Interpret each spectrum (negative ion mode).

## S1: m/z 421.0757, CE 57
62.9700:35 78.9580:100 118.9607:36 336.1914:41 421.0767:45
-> The ion is C12H22O14P-. A better scan would help confirm this. Observed at 3.1 min.

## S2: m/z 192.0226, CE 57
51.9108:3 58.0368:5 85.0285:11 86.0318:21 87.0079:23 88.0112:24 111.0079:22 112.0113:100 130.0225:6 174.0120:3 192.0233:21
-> The ion is C6H7O7-. What was isolated is the M+1 isotope of that ion. Observed at 3.1 min.

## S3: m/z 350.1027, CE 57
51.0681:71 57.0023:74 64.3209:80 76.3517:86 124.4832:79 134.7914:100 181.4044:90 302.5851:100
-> Tentative composition C20H16NO5-. A better scan would help confirm this. Much of the strong signal is not assigned to this ion. Observed at 3.1 min.

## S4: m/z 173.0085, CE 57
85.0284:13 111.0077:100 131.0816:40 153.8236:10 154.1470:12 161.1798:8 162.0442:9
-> Tentative composition C6H5O6-. A better scan would help confirm this. Observed at 3.2 min.
Possible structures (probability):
  0.21 3,4,5-trihydroxy-2H-pyran-2-carboxylic acid, O=C(O)C1OC=C(O)C(O)=C1O as [M-H]-
  0.08 Citric acid, O=C(O)CC(O)(CC(=O)O)C(=O)O as [M-H-H2O]-
  0.71 none of these
Peak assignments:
  85.0284 C4H5O2- (C2O4 lost)
  111.0077 C5H3O3- (CH2O3 lost)

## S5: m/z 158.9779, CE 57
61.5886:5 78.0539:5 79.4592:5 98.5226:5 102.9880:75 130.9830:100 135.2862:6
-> Probably not a sample metabolite as such: magnesium adduct ion, MgC3H3O6-. A better scan would help confirm this. Observed at 3.1 min.

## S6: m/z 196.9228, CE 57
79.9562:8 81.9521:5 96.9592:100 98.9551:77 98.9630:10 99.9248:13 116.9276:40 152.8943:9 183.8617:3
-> Likely inorganic or metal-containing ion. Observed at 3.1 min.

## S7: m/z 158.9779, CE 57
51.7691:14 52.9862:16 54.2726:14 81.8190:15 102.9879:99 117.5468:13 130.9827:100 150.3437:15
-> Probably not a sample metabolite as such: magnesium adduct ion, MgC3H3O6-. A better scan would help confirm this. Observed at 3.1 min.

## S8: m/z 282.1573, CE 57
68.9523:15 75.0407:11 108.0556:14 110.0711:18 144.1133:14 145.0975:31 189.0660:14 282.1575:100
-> Ion C12H20N5O3-, likely [M-H]- of C12H21N5O3; structure open. Likely class: Carboxylic acids and derivatives. A better scan would help confirm this. Observed at 3.1 min.
Possible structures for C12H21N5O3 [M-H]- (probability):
  0.16 Histidinyl-Lysine, NCCCCC(NC(=O)C(N)Cc1c[nH]cn1)C(=O)O
  0.03 lysylhistidine, NCCCCC(N)C(=O)NC(Cc1cnc[nH]1)C(=O)O
  0.81 none of these
Peak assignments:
  108.0556 C5H6N3-
  110.0711 C5H8N3-
  144.1133 C6H14N3O-
  145.0975 C6H13N2O2-
  189.0660 C10H9N2O2- (C2H11N3O lost)
  282.1575 C12H20N5O3- precursor

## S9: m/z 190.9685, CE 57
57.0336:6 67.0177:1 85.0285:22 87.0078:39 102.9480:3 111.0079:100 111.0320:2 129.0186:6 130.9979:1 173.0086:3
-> No formula scored well. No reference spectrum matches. The spectrum may be mixed. Observed at 3.2 min.

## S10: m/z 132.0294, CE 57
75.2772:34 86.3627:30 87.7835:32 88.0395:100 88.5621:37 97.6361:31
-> The ion is C4H6NO4-. A better scan would help confirm this. Much of the strong signal is not assigned to this ion. Observed at 3.1 min.

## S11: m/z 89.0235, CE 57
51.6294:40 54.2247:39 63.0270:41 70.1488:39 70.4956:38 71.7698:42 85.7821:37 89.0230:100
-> Tentative composition C3H5O3-. Possibly formed in the source. Much of the strong signal is not assigned to this ion. Observed at 3.1 min.

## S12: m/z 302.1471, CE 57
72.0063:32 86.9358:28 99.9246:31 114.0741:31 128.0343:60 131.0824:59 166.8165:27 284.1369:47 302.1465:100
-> Ion C11H20N5O5-, likely [M-H]- of C11H21N5O5; structure open. Observed at 3.0 min.
Possible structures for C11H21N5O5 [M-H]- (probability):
  0.46 gamma-Glutamylarginine, N=C(N)NCCCC(NC(=O)CCC(N)C(=O)O)C(=O)O
  0.54 none of these
Peak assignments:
  128.0343 C5H6NO3-
  131.0824 C5H11N2O2-
  284.1369 C11H18N5O4- (H2O lost)
  302.1465 C11H20N5O5- precursor

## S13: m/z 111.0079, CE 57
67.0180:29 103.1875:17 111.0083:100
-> Ion C5H3O3-, likely [M-H]- of C5H4O3; structure open. A better scan would help confirm this. Observed at 3.1 min.
Possible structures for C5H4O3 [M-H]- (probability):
  0.29 3-Furoic acid, O=C(O)c1ccoc1
  0.05 2-Furoic acid, O=C(O)c1ccco1
  0.03 Itaconic anhydride, C=C1CC(=O)OC1=O
  0.63 none of these
Peak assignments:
  67.0180 C4H3O- (CO2 lost)
  111.0083 C5H3O3- precursor

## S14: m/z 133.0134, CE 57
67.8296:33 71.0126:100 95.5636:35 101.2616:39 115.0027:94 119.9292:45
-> The ion is C4H5O5-. Observed at 3.2 min.
Peak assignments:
  71.0126 C3H3O2- (CH2O3 lost)
  115.0027 C4H3O4- (H2O lost)

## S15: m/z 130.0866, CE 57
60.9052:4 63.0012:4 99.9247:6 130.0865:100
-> Tentative composition C6H12NO2-. Observed at 3.1 min.

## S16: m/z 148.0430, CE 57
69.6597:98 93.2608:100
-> Tentative composition C5H8NO4-. What was isolated is the M+2 isotope of that ion. Observed at 3.1 min.

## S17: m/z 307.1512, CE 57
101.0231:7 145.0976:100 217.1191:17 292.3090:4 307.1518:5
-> Tentative composition C12H23N2O7-. Likely class: Carboxylic acids and derivatives. Observed at 3.0 min.
Possible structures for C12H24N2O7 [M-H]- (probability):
  0.21 fructosyl-lysine, NC(CCCCNCC(=O)C(O)C(O)C(O)CO)C(=O)O
  0.79 none of these
Peak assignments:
  101.0231 C4H5O3-
  145.0976 C6H13N2O2-
  217.1191 C9H17N2O4- (C3H6O3 lost)
  307.1518 C12H23N2O7- precursor

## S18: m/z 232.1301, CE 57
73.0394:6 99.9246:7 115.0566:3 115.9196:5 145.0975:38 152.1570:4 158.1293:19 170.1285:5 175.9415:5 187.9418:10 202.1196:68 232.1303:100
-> Tentatively Seryl-lysine, NCCCCC(NC(=O)C(N)CO)C(=O)O or a related isomer (C9H19N3O4, [M-H]-). Likely class: Carboxylic acids and derivatives. Observed at 3.0 min.
Possible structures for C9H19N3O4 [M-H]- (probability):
  0.69 Seryl-lysine, NCCCCC(NC(=O)C(N)CO)C(=O)O
  0.31 none of these
Peak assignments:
  73.0394 C2H5N2O-
  145.0975 C6H13N2O2- (C3H5NO2 lost)
  158.1293 C7H16N3O- (C2H2O3 lost)
  170.1285 C8H16N3O- (CH2O3 lost)
  202.1196 C8H16N3O3- (CH2O lost)
  232.1303 C9H18N3O4- precursor

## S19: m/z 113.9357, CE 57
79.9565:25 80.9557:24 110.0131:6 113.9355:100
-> Likely inorganic or metal-containing ion. A better scan would help confirm this. Observed at 3.1 min.

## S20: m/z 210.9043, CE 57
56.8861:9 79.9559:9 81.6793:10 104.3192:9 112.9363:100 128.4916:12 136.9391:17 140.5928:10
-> Likely inorganic or metal-containing ion. Observed at 3.1 min.

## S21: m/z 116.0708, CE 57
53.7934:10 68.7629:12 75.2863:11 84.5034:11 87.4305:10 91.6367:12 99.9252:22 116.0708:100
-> The ion is C5H10NO2-. A better scan would help confirm this. Observed at 3.2 min.

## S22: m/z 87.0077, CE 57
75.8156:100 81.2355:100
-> Tentative composition C3H3O3-. Another ion of the same compound would help confirm this. Much of the strong signal is not assigned to this ion. Observed at 3.1 min.

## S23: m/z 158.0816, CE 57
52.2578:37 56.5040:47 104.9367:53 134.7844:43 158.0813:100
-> Tentative composition C7H12NO3-. A better scan would help confirm this. Much of the strong signal is not assigned to this ion. Observed at 3.1 min.

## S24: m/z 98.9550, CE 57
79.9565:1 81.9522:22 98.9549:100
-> Likely inorganic or metal-containing ion. A better scan would help confirm this. Observed at 3.1 min.

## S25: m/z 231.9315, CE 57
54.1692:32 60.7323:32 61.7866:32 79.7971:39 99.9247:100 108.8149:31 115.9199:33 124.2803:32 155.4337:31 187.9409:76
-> Likely inorganic or metal-containing ion. A better scan would help confirm this. Observed at 3.1 min.

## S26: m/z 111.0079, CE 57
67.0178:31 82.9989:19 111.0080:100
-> Ion C5H3O3-, likely [M-H]- of C5H4O3; structure open. A better scan would help confirm this. Observed at 3.1 min.
Possible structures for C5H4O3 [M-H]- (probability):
  0.08 2-Furoic acid, O=C(O)c1ccco1
  0.03 C=C1C=C(O)C(=O)O1 (in silico)
  0.89 none of these
Peak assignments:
  67.0178 C4H3O- (CO2 lost)
  111.0080 C5H3O3- precursor

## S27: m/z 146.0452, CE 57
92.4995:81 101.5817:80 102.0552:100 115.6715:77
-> The ion is C5H8NO4-. A better scan would help confirm this. Much of the strong signal is not assigned to this ion. Observed at 3.2 min.

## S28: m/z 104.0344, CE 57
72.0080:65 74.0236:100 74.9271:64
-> Likely SERINE, NC(CO)C(=O)O (C3H7NO3, [M-H]-). Likely class: Carboxylic acids and derivatives. A better scan would help confirm this. Observed at 3.2 min.
Possible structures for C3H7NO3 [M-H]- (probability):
  0.86 SERINE, NC(CO)C(=O)O
  0.14 none of these
Peak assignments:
  72.0080 C2H2NO2- (CH4O lost)
  74.0236 C2H4NO2- glycinate

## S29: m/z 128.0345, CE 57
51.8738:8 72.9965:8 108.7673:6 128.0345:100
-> Tentative composition C5H6NO3-. A better scan would help confirm this. Observed at 3.0 min.

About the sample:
Instrument: Thermo Q Exactive HF hybrid Orbitrap
Study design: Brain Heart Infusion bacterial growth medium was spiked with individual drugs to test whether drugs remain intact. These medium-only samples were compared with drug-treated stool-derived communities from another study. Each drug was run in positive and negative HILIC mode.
Treatment: Granisetronhydrochloride
Run type: medium control
Dose: 20 µM
Material: bacterial growth medium
Medium: Brain Heart Infusion
Study: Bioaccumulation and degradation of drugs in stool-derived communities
